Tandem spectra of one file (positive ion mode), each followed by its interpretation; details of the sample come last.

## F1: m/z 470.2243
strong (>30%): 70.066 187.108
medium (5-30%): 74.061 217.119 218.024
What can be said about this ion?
Likely formula C20H31N5O8 ([M+H]+, ion C20H32N5O8+). Class: Polypeptides. RT 1.8 min.
Ranked candidates for C20H31N5O8 [M+H]+: 0.16 CC(NC(=O)C1CCCN1C(=O)C(NC(=O)C(C)NC(=O)C1CCC(=O)N1)C(C)O)C(=O)O (in silico); 0.84 not listed
Fragment ions: 217.119 = C9H17N2O4+; 187.108 = C8H15N2O3+; 74.061 = C3H8NO+; 70.066 = C4H8N+

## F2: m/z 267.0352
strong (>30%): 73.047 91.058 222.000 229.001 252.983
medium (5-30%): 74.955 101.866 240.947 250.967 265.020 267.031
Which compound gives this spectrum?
Likely siloxane background ion. A better scan would help confirm this. RT 1.9 min.

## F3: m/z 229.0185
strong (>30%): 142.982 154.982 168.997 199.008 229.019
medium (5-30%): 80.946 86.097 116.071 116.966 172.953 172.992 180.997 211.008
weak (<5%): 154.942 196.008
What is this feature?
Neutral losses: H2O to 211.008, CH2O to 199.008, C2H4O2 to 168.997. Formula: undetermined. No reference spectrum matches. RT 1.9 min.

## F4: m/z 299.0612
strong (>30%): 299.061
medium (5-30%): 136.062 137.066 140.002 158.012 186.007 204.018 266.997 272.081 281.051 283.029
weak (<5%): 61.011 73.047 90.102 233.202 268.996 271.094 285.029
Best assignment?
Likely metal adduct ion. A better scan would help confirm this. RT 2.1 min.

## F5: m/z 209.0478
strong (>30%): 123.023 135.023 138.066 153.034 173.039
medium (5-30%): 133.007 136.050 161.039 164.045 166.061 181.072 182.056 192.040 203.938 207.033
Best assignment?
Fragments with one fitting formula: 136.050 C6H6N3O+. Formula: undetermined. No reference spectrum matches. RT 2.1 min.

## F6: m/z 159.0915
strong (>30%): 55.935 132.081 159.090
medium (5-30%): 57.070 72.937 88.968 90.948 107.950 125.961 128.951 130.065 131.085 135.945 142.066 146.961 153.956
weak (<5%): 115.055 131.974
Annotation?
Ion formula C10H11N2+; adduct and structure open. RT 2.2 min.

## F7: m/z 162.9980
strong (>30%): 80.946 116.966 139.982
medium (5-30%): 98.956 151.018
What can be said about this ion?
Likely inorganic or metal-containing ion. RT 2.2 min.

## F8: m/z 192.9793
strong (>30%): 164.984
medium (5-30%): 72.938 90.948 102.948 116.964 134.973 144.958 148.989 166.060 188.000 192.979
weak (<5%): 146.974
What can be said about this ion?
Likely inorganic or metal-containing ion. RT 2.2 min.

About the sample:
Sample origin: Synechococcus elongatus
Mass spectrometer: Q Exactive HF
Preparation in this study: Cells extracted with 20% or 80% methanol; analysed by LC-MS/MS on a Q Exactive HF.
Genotype: cutA knockout
Strain: PCC 7942
Extract: 20% methanol
Project: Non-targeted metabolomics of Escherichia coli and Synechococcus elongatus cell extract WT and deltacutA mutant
